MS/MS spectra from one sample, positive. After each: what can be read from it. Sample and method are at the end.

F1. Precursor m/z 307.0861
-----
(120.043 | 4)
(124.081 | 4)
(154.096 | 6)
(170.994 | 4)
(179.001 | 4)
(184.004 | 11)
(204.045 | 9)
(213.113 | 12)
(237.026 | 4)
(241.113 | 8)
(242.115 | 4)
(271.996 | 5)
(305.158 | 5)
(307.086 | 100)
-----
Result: Likely formula C13H14N4O3S ([M+H]+, ion C13H15N4O3S+). Retention 2.1 min.

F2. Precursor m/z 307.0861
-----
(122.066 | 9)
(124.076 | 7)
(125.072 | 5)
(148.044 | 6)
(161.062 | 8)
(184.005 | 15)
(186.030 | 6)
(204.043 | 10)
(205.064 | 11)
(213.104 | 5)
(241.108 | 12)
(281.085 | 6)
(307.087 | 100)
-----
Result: Likely formula C13H14N4O3S ([M+H]+, ion C13H15N4O3S+). This scan alone may not settle the call. (p = 0.90). Retention 2.2 min.
Ranked candidates for C13H14N4O3S [M+H]+: C=Nc1ccc(S(=O)(=O)Nc2nc(C)cc(C)n2)cc1O (in silico), p=9%; CC(=O)Nc1ccc(S(=O)(=O)Nc2nccc(C)n2)cc1, p=6%; Cc1cc(C)nc(NS(=O)(=O)c2ccc(NC=O)cc2)n1, p=5%; formylsulfamethin, Cc1cc(NS(=O)(=O)c2ccc(NC=O)cc2)nc(C)n1, p=5%; other, p=75%
Peak formulas, by exact mass: m/z 307.087 precursor; m/z 241.108 C13H13N4O+ (H2O2S lost); m/z 204.043 C6H10N3O3S+; m/z 184.005 C5H4N4O2S+•; m/z 124.076 C7H10NO+

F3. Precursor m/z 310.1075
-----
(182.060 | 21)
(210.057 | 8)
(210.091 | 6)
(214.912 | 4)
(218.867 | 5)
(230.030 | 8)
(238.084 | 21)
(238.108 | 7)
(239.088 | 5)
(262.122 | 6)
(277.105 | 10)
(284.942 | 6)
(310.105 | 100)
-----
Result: Tentative composition C18H16NO4+. Retention 2.3 min.

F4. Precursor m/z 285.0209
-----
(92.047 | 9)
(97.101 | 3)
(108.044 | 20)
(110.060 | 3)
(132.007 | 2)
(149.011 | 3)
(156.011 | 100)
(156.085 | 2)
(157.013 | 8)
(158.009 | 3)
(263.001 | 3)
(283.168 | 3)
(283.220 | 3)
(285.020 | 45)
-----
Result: Tentatively Sulfachloropyridazine, Nc1ccc(S(=O)(=O)Nc2ccc(Cl)nn2)cc1 (C10H9ClN4O2S, [M+H]+). This scan alone may not settle the call. (p = 0.54). Retention 2.5 min.
Ranked candidates for C10H9ClN4O2S [M+H]+: Sulfachloropyridazine, Nc1ccc(S(=O)(=O)Nc2ccc(Cl)nn2)cc1, p=54%; Sulfaclozine, Nc1ccc(S(=O)(=O)Nc2cncc(Cl)n2)cc1, p=33%; sulfachlorpyrazine, Nc1ccc(S(=O)(=O)Nc2cnc(Cl)cn2)cc1, p=3%; other, p=10%
Peak formulas, by exact mass: m/z 285.020 precursor; m/z 156.011 C6H6NO2S+; m/z 108.044 C6H6NO+

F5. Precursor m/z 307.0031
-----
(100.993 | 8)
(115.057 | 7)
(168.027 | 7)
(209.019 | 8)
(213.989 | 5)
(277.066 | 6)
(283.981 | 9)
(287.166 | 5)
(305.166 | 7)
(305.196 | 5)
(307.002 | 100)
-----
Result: Ion formula C10H9ClN4NaO2S+; adduct and structure open. Another ion of the same compound would help confirm this. Retention 2.5 min.

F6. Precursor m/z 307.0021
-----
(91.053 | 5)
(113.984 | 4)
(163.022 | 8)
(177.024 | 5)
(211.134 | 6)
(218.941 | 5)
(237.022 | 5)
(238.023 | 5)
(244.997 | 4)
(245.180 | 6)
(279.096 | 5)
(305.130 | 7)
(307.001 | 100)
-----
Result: Ion formula C10H9ClN4NaO2S+; adduct and structure open. Another ion of the same compound would help confirm this. Retention 2.5 min.

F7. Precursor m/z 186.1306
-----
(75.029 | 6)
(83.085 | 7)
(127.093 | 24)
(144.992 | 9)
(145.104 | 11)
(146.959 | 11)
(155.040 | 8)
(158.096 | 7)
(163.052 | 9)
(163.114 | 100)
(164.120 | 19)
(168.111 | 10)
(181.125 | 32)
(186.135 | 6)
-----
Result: By mass alone: 83.085 C6H11+. Retention 3.1 min.

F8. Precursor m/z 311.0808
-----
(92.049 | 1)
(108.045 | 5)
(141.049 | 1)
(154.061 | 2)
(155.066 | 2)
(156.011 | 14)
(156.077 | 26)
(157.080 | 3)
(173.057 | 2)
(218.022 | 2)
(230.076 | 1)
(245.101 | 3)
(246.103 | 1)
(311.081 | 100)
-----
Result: Likely Sulfadimethoxine, COc1cc(NS(=O)(=O)c2ccc(N)cc2)nc(OC)n1 (C12H14N4O4S, [M+H]+). Likely class: Benzene and substituted derivatives. (p = 0.79). Retention 3.2 min.
Ranked candidates for C12H14N4O4S [M+H]+: Sulfadimethoxine, COc1cc(NS(=O)(=O)c2ccc(N)cc2)nc(OC)n1, p=79%; sulphamoprine, COc1cc(OC)nc(NS(=O)(=O)c2ccc(N)cc2)n1, p=9%; Sulfadoxine, COc1ncnc(NS(=O)(=O)c2ccc(N)cc2)c1OC, p=5%; other, p=7%
Peak formulas, by exact mass: m/z 311.081 precursor; m/z 218.022 C6H8N3O4S+ (piece *S(=O)(=O)Nc1cc(OC)nc(OC)n1); m/z 156.077 C6H10N3O2+ (piece *Nc1cc(OC)nc(OC)n1); m/z 156.011 C6H6NO2S+ (piece *S(=O)(=O)c1ccc(N)cc1); m/z 154.061 C6H8N3O2+ (piece *Nc1cc(OC)nc(OC)n1); m/z 108.045 C6H6NO+; m/z 92.049 C6H6N+ (piece *c1ccc(N)cc1)

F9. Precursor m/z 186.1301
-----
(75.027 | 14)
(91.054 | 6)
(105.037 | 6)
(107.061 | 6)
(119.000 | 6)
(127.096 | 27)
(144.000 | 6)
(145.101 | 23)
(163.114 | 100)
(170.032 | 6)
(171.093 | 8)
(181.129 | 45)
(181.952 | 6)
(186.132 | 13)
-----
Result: Not annotated. Retention 3.3 min.

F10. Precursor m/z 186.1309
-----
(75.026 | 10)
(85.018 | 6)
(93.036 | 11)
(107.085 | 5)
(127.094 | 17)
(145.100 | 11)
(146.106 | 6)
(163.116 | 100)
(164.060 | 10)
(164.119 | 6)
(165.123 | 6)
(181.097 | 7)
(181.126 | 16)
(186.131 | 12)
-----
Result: Unknown. Retention 3.4 min.

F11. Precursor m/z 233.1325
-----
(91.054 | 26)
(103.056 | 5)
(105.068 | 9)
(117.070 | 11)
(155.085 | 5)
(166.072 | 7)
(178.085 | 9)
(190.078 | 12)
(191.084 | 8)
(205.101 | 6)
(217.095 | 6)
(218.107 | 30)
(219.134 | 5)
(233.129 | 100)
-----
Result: Precursor loses C2H4 to 205.101, C3H6 to 191.084, C6H6 to 155.085. By mass alone: 155.085 C12H11+. Retention 4.0 min.

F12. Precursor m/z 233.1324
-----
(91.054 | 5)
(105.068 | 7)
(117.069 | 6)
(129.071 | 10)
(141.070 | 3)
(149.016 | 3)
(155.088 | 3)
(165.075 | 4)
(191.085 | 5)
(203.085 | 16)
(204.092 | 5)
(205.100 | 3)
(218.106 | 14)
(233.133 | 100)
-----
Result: Tentative composition C18H17+. Retention 4.0 min.

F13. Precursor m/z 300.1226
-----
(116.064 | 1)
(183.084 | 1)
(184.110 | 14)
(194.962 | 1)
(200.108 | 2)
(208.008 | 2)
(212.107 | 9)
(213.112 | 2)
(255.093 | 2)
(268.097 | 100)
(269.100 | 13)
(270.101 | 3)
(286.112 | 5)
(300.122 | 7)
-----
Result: Precursor loses CH4O to 268.097. Formula candidates: C17H18NO4+ (50% of fragment height). The first would be C17H17NO4 as [M+H]+. If C17H18NO4+: fragments: 268.097 C16H14NO3+, 212.107 C14H14NO+. Retention 4.4 min.

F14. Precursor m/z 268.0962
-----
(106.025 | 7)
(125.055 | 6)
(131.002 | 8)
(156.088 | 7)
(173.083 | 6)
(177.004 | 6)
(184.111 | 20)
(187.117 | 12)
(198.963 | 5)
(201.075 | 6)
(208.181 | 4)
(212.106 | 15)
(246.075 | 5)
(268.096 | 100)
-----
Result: Tentative composition C16H14NO3+. Retention 4.5 min.

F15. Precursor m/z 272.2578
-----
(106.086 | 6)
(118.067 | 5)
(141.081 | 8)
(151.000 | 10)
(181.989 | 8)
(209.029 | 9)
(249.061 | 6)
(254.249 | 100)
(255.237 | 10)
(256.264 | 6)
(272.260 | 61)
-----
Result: Formula candidates: C16H34NO2+ (43% of fragment height). The first would be C16H33NO2 as [M+H]+. If C16H34NO2+: fragments: 254.249 C16H32NO+, 106.086 C4H12NO2+. Retention 4.7 min.

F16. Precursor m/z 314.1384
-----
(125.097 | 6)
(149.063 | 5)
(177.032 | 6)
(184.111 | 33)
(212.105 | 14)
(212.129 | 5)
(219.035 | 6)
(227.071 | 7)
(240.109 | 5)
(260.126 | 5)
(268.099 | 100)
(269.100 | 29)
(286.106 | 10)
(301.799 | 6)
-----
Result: Ion formula C18H20NO4+; adduct and structure open. This scan alone may not settle the call. Retention 4.8 min.

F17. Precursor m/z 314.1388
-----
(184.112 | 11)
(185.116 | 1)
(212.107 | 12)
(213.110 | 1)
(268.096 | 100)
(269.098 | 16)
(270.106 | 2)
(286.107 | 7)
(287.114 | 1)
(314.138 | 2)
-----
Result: Likely Coumarin 314, CCOC(=O)c1cc2cc3c4c(c2oc1=O)CCCN4CCC3 (C18H19NO4, [M+H]+). (p = 0.90). Retention 4.8 min.
Ranked candidates for C18H19NO4 [M+H]+: Coumarin 314, CCOC(=O)c1cc2cc3c4c(c2oc1=O)CCCN4CCC3, p=90%; other, p=10%
Peak formulas, by exact mass: m/z 314.138 precursor; m/z 286.107 C16H16NO4+ (C2H4 lost); m/z 268.096 C16H14NO3+ (C2H6O lost); m/z 212.107 C14H14NO+; m/z 184.112 C13H14N+

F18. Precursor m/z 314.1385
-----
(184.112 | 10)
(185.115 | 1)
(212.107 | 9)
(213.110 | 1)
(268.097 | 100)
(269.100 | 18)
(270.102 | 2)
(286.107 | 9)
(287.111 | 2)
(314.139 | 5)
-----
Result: Likely Coumarin 314, CCOC(=O)c1cc2cc3c4c(c2oc1=O)CCCN4CCC3 (C18H19NO4, [M+H]+). (p = 0.89). Retention 4.8 min.
Ranked candidates for C18H19NO4 [M+H]+: Coumarin 314, CCOC(=O)c1cc2cc3c4c(c2oc1=O)CCCN4CCC3, p=89%; other, p=11%
Peak formulas, by exact mass: m/z 314.139 precursor; m/z 286.107 C16H16NO4+ (C2H4 lost); m/z 268.097 C16H14NO3+ (C2H6O lost); m/z 212.107 C14H14NO+; m/z 184.112 C13H14N+

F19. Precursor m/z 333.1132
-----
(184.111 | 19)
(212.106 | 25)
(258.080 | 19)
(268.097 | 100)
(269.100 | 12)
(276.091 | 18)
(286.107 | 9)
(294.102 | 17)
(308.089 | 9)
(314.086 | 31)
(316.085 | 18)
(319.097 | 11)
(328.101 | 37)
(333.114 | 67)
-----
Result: Reads as metal adduct ion. (p = 0.62). Retention 4.9 min.

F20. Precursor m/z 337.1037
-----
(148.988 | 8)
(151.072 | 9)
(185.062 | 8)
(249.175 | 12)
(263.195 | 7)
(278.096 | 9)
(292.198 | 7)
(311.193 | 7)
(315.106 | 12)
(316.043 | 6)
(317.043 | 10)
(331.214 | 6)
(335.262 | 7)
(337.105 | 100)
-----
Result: Tentative composition C18H18NaO5+. This scan alone may not settle the call. Retention 5.2 min.

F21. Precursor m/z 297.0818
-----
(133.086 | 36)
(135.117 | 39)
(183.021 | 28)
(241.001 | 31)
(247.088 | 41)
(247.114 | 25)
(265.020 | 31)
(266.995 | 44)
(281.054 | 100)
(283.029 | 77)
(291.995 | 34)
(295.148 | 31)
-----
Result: By mass alone: 133.086 C6H13O3+. Retention 5.3 min.

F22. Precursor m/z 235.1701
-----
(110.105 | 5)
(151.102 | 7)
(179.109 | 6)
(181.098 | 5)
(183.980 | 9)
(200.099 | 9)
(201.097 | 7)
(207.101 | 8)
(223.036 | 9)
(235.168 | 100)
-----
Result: Tentative composition C15H23O2+. This scan alone may not settle the call. Retention 5.7 min.

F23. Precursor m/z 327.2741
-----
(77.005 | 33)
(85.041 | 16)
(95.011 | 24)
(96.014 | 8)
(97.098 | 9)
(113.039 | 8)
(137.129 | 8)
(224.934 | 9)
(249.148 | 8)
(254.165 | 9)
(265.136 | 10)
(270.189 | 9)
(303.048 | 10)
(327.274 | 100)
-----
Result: Unassigned. Retention 6.2 min.

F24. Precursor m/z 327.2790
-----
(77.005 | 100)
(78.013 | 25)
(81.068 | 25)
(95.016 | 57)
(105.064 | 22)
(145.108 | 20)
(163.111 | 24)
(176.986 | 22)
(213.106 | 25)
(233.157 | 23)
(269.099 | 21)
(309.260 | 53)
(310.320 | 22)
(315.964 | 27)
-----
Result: No annotation. Retention 6.3 min.

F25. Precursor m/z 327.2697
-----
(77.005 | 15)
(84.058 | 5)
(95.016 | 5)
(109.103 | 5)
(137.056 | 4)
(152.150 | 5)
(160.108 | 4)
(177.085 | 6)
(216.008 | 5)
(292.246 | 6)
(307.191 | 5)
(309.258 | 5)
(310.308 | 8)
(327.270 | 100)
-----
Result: Precursor loses H2O to 309.258. Retention 6.4 min.

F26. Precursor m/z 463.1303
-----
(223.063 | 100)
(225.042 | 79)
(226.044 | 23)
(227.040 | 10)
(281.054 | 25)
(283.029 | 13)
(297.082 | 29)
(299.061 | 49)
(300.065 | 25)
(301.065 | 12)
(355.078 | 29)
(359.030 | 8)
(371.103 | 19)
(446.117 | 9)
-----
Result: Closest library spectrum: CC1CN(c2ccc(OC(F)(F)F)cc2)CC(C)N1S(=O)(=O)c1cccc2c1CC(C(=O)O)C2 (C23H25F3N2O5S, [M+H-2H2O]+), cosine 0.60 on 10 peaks; too weak to name it. Retention 6.8 min.

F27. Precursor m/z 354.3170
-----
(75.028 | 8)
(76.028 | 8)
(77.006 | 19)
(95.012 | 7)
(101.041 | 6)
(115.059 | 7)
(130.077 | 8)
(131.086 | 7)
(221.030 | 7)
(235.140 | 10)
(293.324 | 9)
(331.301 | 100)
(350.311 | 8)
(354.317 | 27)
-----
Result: By mass alone: 131.086 C10H11+, 95.012 C5H3O2+. Retention 6.9 min.

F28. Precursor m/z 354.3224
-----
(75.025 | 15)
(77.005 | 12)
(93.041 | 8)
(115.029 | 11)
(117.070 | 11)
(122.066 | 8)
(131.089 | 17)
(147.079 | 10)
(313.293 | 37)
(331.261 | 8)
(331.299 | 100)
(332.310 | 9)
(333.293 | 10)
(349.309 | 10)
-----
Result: By mass alone: 117.070 C9H9+. Retention 7.0 min.

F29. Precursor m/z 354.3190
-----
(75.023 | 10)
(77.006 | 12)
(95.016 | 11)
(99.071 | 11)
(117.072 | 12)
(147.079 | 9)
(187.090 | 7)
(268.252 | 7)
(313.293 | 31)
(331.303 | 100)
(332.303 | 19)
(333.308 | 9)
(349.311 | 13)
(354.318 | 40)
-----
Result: No annotation. Retention 7.2 min.
